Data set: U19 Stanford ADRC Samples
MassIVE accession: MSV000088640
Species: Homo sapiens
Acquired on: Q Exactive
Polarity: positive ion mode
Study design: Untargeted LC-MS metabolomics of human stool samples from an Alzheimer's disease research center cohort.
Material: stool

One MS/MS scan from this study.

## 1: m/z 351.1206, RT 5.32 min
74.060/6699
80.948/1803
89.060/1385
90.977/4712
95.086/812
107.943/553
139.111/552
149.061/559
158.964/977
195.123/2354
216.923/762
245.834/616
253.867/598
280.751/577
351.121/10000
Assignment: The ion is C19H20NaO5+. Another ion of the same compound would help confirm this. Some main peaks are unassigned, so the spectrum may be mixed.
